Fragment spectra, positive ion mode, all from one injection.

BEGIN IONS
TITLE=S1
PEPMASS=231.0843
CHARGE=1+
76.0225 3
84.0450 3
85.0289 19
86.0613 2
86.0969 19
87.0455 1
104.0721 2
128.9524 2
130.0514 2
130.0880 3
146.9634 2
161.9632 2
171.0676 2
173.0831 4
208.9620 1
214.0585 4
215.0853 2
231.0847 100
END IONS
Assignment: Best ion formula, uncertain: C9H12N4NaO2+. This ion alone may not settle the call. RT 0.4 min.

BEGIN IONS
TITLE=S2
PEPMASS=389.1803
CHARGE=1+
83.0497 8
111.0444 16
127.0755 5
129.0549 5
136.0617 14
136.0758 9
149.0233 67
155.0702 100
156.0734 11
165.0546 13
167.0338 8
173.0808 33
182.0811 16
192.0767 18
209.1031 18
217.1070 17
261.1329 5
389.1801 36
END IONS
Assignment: C18H29O9+; most likely C18H28O9 as [M+H]+. No structure assigned. This scan alone may not settle the call. RT 0.5 min.
Annotated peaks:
- 83.0497: C5H7O+
- 111.0444: C6H7O2+
- 127.0755: C7H11O2+
- 129.0549: C6H9O3+
- 149.0233: C8H5O3+
- 165.0546: C9H9O3+
- 167.0338: C8H7O4+
- 209.1031: C8H17O6+
- 217.1070: C10H17O5+
- 261.1329: C12H21O6+
- 389.1801: precursor
Possible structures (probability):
- 1,4,7,14,17-pentaoxacyclotricosane-8,13,18,23-tetrone, O=C1CCCCC(=O)OCCOC(=O)CCCCC(=O)OCCOCCO1 as [M+H]+: 0.19
- O=C(O)CCCCC(=O)OCCOCCOCCOC(=O)CCCCC(=O)O as [M+H-H2O]+: 0.04
- none of these: 0.77

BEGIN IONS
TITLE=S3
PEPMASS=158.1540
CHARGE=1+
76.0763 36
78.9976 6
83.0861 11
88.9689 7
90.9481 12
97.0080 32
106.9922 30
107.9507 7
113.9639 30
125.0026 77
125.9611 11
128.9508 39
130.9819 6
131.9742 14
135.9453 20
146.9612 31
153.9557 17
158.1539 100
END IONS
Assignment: Best ion formula, uncertain: C9H20NO+. This scan alone may not settle the call. Much of the strong signal is not assigned to this ion. RT 0.5 min.

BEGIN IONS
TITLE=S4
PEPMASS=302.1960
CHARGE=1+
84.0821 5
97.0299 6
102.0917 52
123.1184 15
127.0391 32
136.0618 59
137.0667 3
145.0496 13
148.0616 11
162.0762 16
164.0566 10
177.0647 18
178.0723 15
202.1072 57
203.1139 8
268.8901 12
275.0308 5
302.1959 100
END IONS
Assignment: C15H28NO5+; most likely C15H27NO5 as [M+H]+. No structure assigned. This scan alone may not settle the call. RT 0.6 min.
Annotated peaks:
- 102.0917: C5H12NO+
- 127.0391: C6H7O3+
- 136.0618: C4H10NO4+
- 145.0496: C6H9O4+
- 148.0616: C5H10NO4+
- 162.0762: C6H12NO4+
- 164.0566: C5H10NO5+
- 178.0723: C6H12NO5+
- 202.1072: C9H16NO4+
- 302.1959: precursor
Possible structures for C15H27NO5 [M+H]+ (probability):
- CC1(C)CC(O)CC(C)(C)N1CCOC(=O)CCC(=O)O: 0.42
- none of these: 0.58

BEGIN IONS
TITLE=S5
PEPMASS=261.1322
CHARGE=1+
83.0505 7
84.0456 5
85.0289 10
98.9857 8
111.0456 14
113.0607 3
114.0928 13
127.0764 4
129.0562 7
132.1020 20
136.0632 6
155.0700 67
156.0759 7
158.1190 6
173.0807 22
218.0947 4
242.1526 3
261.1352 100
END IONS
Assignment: Low-mass fragments fit 85.0289 C4H5O2+. RT 0.6 min.

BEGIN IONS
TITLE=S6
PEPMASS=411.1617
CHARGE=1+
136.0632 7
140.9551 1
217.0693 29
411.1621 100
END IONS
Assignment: Tentatively 1,4,7,14,17-pentaoxacyclotricosane-8,13,18,23-tetrone, O=C1CCCCC(=O)OCCOC(=O)CCCCC(=O)OCCOCCO1 (C18H28O9, [M+Na]+). This ion alone may not settle the call. RT 0.6 min.
Annotated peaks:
- 217.0693: C7H14NaO6+
- 411.1621: precursor

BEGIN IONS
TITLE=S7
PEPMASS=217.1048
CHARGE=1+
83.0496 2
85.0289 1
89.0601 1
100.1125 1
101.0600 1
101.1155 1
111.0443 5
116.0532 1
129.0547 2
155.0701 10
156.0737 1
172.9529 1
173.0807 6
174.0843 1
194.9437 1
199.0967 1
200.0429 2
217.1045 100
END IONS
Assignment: Low-mass fragments fit 89.0601 C4H9O2+. Formula candidates: C8H18NaO5+, score 0.45. RT 0.6 min.

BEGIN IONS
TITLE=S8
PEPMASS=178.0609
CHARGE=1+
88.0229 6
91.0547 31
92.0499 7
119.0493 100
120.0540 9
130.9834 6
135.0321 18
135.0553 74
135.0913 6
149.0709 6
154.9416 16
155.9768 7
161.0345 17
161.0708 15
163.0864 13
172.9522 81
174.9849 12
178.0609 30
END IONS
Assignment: Ion formula C8H8N3O2+; adduct and structure open. RT 0.6 min.

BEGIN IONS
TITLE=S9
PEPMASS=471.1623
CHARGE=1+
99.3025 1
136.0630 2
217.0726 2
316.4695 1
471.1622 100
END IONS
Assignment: Ion formula C20H32KO10+; adduct and structure open. This ion alone may not settle the call. RT 0.6 min.

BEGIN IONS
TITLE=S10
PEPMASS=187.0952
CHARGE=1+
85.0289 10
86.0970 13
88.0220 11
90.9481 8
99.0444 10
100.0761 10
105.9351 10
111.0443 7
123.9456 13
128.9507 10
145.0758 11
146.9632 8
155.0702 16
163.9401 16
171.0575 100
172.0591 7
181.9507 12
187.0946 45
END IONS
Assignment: Low-mass fragments fit 99.0444 C5H7O2+, 85.0289 C4H5O2+. RT 0.6 min.

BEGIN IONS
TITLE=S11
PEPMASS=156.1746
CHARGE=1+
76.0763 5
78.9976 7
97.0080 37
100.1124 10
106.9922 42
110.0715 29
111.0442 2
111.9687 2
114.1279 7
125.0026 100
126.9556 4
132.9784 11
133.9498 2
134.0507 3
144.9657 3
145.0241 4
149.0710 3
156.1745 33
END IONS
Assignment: Ion formula C10H22N+; adduct and structure open. Much of the strong signal is not assigned to this ion. RT 0.6 min.

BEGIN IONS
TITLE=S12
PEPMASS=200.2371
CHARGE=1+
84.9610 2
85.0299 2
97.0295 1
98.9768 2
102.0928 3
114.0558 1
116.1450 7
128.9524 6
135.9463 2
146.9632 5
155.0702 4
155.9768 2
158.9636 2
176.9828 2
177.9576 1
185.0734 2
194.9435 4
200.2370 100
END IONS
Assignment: Ion formula C13H30N+; adduct and structure open. RT 0.7 min.

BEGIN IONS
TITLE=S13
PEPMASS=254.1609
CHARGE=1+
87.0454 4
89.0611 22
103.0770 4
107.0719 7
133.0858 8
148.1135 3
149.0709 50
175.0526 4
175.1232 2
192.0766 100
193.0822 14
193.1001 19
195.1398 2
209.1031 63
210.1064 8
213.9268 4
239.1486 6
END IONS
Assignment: Best ion formula, uncertain: C10H24NO6+. This spectrum alone may not be enough to confirm it. Much of the strong signal is not assigned to this ion. RT 0.7 min.

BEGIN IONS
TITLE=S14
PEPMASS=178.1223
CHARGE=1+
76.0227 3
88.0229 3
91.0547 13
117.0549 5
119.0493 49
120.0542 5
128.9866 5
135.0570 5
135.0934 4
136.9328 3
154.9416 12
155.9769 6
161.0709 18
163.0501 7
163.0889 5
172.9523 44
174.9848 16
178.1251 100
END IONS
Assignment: Precursor loses C3H9N to 119.0493. Low-mass fragments fit 91.0547 C7H7+. RT 0.7 min.

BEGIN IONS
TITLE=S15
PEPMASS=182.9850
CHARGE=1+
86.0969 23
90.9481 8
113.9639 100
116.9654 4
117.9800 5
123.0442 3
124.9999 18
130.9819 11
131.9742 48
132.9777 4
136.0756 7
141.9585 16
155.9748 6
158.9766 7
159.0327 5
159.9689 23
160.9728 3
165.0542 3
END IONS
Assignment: Reads as inorganic or metal-containing ion. RT 0.7 min.

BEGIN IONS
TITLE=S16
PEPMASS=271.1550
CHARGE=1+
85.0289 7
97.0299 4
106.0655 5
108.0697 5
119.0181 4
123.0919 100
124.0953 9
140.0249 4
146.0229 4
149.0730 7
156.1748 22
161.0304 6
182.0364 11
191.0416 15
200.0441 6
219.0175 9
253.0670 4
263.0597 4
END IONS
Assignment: Best ion formula, uncertain: C15H19N4O+. RT 0.8 min.
Annotated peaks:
- 106.0655: C7H8N+
- 123.0919: C7H11N2+
Possible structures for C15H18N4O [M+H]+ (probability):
- 1,3-bis(5-amino-2-methylphenyl)urea, Cc1ccc(N)cc1NC(=O)Nc1cc(N)ccc1C: 0.16
- 1,3-bis(3-amino-4-methylphenyl)urea, Cc1ccc(NC(=O)Nc2ccc(C)c(N)c2)cc1N: 0.06
- none of these: 0.78

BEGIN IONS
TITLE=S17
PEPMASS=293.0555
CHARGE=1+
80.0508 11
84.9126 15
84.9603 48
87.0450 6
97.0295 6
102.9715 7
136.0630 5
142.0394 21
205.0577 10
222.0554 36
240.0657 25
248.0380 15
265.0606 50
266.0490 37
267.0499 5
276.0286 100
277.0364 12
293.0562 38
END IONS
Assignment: Likely iron adduct ion: FeC10H18N2O3Na+. RT 0.8 min.

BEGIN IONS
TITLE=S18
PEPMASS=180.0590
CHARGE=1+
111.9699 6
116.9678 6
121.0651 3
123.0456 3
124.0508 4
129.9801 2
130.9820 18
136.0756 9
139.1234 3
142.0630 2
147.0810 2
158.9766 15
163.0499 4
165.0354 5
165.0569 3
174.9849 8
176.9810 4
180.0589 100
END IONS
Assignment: No confident match or formula. RT 0.8 min.

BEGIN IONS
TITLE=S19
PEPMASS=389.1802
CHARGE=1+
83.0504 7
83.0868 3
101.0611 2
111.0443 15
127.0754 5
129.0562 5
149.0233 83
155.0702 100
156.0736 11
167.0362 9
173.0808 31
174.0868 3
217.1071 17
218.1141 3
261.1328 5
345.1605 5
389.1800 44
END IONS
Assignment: Tentatively 1,4,7,14,17-pentaoxacyclotricosane-8,13,18,23-tetrone, O=C1CCCCC(=O)OCCOC(=O)CCCCC(=O)OCCOCCO1 (C18H28O9, [M+H]+). RT 0.9 min.
Annotated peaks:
- 111.0443: C6H7O2+
- 127.0754: C7H11O2+
- 149.0233: C8H5O3+
- 217.1071: C10H17O5+
- 261.1328: C12H21O6+
- 389.1800: precursor
Possible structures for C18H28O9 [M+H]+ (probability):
- 1,4,7,14,17-pentaoxacyclotricosane-8,13,18,23-tetrone, O=C1CCCCC(=O)OCCOC(=O)CCCCC(=O)OCCOCCO1: 0.65
- none of these: 0.35

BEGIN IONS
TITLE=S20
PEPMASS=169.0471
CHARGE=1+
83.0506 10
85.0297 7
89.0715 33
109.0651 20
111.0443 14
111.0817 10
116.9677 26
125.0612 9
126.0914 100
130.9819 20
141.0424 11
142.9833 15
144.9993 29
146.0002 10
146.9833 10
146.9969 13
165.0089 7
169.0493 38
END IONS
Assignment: Best ion formula, uncertain: C6H10NaO4+. This scan alone may not settle the call. Much of the strong signal is not assigned to this ion. RT 0.9 min.

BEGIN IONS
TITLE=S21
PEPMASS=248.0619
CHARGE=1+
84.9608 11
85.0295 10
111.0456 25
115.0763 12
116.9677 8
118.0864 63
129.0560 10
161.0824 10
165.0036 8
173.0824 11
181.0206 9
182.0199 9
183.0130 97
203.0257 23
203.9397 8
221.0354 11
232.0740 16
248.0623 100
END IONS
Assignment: Not annotated. RT 0.9 min.

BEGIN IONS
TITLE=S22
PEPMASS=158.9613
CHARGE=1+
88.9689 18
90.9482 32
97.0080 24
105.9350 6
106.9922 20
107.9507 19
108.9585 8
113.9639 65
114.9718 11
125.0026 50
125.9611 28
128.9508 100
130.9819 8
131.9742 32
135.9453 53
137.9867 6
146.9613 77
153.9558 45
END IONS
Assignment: Reads as inorganic or metal-containing ion. RT 0.9 min.

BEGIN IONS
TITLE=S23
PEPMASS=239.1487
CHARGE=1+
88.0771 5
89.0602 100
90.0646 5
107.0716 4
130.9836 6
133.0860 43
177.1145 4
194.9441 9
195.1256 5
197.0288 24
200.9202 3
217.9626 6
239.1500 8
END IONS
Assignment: [M+H]+ of C10H22O6, probably pentaethylene glycol, OCCOCCOCCOCCOCCO. Likely class: Organooxygen compounds. RT 0.9 min.
Annotated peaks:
- 89.0602: C4H9O2+
- 239.1500: precursor
Possible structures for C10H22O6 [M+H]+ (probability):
- pentaethylene glycol, OCCOCCOCCOCCOCCO: 0.75
- none of these: 0.25

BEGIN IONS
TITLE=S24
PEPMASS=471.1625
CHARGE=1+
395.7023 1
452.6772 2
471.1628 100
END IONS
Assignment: Ion formula C20H32KO10+; adduct and structure open. This ion alone may not settle the call. RT 0.9 min.

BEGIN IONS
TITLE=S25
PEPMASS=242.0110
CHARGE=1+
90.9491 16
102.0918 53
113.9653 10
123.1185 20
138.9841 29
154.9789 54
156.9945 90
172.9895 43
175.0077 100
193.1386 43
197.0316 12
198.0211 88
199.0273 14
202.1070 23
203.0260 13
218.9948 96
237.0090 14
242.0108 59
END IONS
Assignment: Likely iron adduct ion: FeC8H12NO4+. RT 0.9 min.

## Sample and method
Species: Homo sapiens
Mass spectrometer: Q Exactive
Study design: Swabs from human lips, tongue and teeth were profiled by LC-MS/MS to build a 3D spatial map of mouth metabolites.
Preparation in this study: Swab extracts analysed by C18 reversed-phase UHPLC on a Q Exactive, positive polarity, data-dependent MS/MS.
Method: C18 RP-UHPLC, Q Exactive, positive mode
Material: mouth swab
Dataset: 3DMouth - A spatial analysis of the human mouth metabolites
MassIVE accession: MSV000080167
